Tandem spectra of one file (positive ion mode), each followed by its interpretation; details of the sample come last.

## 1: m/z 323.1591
(86.0953 0.101) (C5H12N+)
(96.0783 0.099)
(124.0742 1.000) (C7H10NO+)
(125.0802 0.075)
(128.0693 0.073) (C6H10NO2+)
(142.0864 0.080) (C7H12NO2+)
(151.0368 0.088)
(156.0840 0.061)
(161.0626 0.075)
(172.0700 0.101)
(181.0944 0.080)
(182.0709 0.061)
(187.1387 0.069)
(192.0677 0.082)
(194.1114 0.073)
(196.1268 0.088)
(200.0940 0.067)
(208.0588 0.073) (C10H10NO4+)
(233.0642 0.063)
(239.1773 0.120)
(258.1422 0.063)
(276.0793 0.069)
(276.1300 0.065)
(279.0937 0.075)
(288.1435 0.080)
(289.1252 0.073)
(301.6837 0.067)
(302.9865 0.099)
(304.1291 0.078)
(306.0908 0.075)
(306.1384 0.164)
(315.1649 0.067)
(321.1032 0.090)
(321.1515 0.065)
(321.1728 0.084)
(323.1571 0.252) (C16H23N2O5+ precursor)
Assignment: Ion formula probably C16H23N2O5+. (p = 0.60). Observed at 129 s.

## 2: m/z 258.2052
(222.1860 0.063)
(240.1949 0.252) (C14H26NO2+ (loss of H2O))
(241.1983 0.031)
(258.2050 1.000) (C14H28NO3+ precursor)
Assignment: Ion C14H28NO3+, likely [M+H]+ of C14H27NO3; structure open. A better scan would help confirm this. (p = 0.75). Observed at 130 s.

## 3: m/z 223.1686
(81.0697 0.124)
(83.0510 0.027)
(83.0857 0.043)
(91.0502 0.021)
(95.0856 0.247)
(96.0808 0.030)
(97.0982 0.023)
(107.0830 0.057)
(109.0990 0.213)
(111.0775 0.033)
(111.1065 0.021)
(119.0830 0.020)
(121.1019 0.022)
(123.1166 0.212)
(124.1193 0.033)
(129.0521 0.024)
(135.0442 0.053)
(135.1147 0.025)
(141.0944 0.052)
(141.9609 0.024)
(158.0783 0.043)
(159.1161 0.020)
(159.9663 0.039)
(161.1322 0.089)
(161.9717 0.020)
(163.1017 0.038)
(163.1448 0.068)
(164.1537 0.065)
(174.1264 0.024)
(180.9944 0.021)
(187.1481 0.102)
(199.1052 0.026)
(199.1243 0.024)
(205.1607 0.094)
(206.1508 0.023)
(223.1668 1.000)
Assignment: The ion is C14H23O2+. Observed at 131 s.

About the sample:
Source: Mus musculus
MS platform: Bruker impact HD (Q-TOF)
Preparation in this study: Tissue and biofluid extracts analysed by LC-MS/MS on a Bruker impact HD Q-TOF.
Time: embryonic day 17.5
Treatment: poly(I:C) (maternal immune stimulation)
Material: feces
Data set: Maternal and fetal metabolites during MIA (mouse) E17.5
